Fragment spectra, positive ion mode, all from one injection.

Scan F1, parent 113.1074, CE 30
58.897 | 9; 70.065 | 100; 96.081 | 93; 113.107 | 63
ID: Ion C6H13N2+, likely [M+H]+ of C6H12N2; structure open. Elutes at 867 s.
Assigned peaks: 113.107 C6H13N2+ (precursor) | 96.081 C6H10N+ | 70.065 C4H8N+
Chance of each structure for C6H12N2 [M+H]+: 2,4,5-trimethyl-2,3-dihydro-1H-imidazole, CC1=C(C)NC(C)N1: 0.12 | 5,6-dimethyl-1,2,3,6-tetrahydropyrazine, CC1=NCCNC1C: 0.05 | 2,4-dimethyl-1,2,3,4-tetrahydropyrimidine, CC1C=CNC(C)N1: 0.04 | none of these: 0.79

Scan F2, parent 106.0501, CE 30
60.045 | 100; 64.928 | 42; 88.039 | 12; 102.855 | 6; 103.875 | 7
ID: [M+H]+ of C3H7NO3; best candidate, uncertain: SERINE, NC(CO)C(=O)O. Likely class: Carboxylic acids and derivatives. Elutes at 872 s.
Assigned peaks: 88.039 C3H6NO2+ | 60.045 C2H6NO+
Chance of each structure for C3H7NO3 [M+H]+: SERINE, NC(CO)C(=O)O: 0.61 | none of these: 0.39

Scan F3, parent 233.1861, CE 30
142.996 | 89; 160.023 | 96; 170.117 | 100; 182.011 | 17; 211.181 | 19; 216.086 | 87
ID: Best ion formula, uncertain: C11H25N2O3+. Much of the strong signal is not assigned to this ion. Elutes at 867 s.

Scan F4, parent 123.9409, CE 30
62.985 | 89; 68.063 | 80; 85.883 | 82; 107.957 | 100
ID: Likely inorganic or metal-containing ion. Elutes at 868 s.

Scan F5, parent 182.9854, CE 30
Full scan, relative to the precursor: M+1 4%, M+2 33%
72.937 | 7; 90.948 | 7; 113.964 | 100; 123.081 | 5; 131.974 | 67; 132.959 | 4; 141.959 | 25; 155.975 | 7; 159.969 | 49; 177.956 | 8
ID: Likely inorganic or metal-containing ion. Elutes at 872 s.

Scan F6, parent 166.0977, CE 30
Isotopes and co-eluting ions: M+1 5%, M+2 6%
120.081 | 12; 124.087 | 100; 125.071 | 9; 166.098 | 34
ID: Ion C8H12N3O+, likely [M+H]+ of C8H11N3O; structure open. Elutes at 871 s.
Assigned peaks: 166.098 C8H12N3O+ (precursor) | 125.071 C6H9N2O+ | 124.087 C6H10N3+

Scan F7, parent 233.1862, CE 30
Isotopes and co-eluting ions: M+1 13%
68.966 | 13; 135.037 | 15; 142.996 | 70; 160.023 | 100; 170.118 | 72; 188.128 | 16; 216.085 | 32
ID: Best ion formula, uncertain: C11H25N2O3+. Much of the strong signal is not assigned to this ion. Elutes at 871 s.

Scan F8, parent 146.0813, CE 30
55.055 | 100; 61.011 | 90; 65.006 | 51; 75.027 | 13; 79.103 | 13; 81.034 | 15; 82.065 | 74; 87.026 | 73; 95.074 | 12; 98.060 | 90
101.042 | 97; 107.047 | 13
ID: Tentatively N-Isobutyrylglycine, CC(C)C(=O)NCC(=O)O or a related isomer (C6H11NO3, [M+H]+). The spectrum may be mixed. Elutes at 867 s.

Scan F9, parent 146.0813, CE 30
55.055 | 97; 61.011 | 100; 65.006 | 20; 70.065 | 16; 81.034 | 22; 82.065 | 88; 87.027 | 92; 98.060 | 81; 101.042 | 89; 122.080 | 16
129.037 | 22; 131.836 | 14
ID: The ion is C6H12NO3+. The spectrum may be mixed. Elutes at 871 s.

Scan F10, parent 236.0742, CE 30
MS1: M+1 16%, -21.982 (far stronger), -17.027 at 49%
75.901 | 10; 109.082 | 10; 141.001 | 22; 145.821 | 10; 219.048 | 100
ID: Best ion formula, uncertain: C12H14NO2S+. Elutes at 870 s.
Assigned peaks: 219.048 C12H11O2S+ | 141.001 C6H5O2S+

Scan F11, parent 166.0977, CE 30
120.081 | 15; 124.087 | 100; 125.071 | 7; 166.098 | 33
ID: Ion C8H12N3O+, likely [M+H]+ of C8H11N3O; structure open. Elutes at 868 s.
Assigned peaks: 166.098 C8H12N3O+ (precursor) | 125.071 C6H9N2O+ | 124.087 C6H10N3+

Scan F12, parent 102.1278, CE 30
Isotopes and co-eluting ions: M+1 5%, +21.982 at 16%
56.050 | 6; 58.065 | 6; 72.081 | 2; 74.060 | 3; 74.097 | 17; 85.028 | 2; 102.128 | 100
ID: [M+H]+ of C6H15N, probably Triethylamine, CCN(CC)CC. Likely class: Organonitrogen compounds. Elutes at 872 s.
Assigned peaks: 102.128 C6H16N+ (precursor) | 74.097 C4H12N+ | 72.081 C4H10N+ | 58.065 C3H8N+
Chance of each structure for C6H15N [M+H]+: Triethylamine, CCN(CC)CC: 0.72 | none of these: 0.28

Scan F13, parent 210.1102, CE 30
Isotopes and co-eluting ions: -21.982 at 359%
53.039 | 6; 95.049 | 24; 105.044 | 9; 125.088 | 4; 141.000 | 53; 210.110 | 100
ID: The ion is C9H17NNaO3+. This ion alone may not settle the call. Elutes at 870 s.

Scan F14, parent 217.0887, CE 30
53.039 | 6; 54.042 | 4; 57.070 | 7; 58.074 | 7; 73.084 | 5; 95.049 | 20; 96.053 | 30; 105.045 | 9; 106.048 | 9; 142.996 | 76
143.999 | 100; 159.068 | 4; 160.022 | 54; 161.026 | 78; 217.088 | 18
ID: Reads as magnesium adduct ion (MgC4H16N3O4Na+). Elutes at 869 s.

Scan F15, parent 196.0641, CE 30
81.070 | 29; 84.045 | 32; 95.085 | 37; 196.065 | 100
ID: Best ion formula, uncertain: C6H14NO4S+. This scan alone may not settle the call. The spectrum may be mixed. Elutes at 871 s.
Assigned peaks: 196.065 C6H14NO4S+ (precursor) | 84.045 C4H6NO+ | 81.070 C6H9+

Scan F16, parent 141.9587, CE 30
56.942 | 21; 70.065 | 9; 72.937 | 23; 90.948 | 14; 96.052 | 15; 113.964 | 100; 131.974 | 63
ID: Likely inorganic or metal-containing ion. The spectrum may be mixed. Elutes at 870 s.

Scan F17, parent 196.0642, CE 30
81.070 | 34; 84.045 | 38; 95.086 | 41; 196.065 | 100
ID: Best ion formula, uncertain: C6H14NO4S+. This scan alone may not settle the call. The spectrum may be mixed. Elutes at 868 s.
Assigned peaks: 196.065 C6H14NO4S+ (precursor) | 84.045 C4H6NO+ | 81.070 C6H9+

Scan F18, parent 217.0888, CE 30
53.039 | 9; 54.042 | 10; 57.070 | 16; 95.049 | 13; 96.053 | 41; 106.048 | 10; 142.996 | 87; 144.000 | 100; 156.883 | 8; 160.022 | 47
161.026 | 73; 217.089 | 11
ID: Reads as magnesium adduct ion (MgC4H16N3O4Na+). Elutes at 873 s.

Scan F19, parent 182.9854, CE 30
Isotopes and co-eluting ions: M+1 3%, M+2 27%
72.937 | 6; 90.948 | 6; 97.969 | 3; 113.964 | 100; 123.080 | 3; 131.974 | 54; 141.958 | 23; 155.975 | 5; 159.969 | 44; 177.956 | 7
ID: Likely inorganic or metal-containing ion. Elutes at 869 s.

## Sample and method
Organism or sample type: Arabidopsis thaliana
Instrument: Thermo Q Exactive HF hybrid Orbitrap
Sample: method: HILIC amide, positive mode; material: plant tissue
Data set: Arabidopsis Nit1 knockout metabolomics
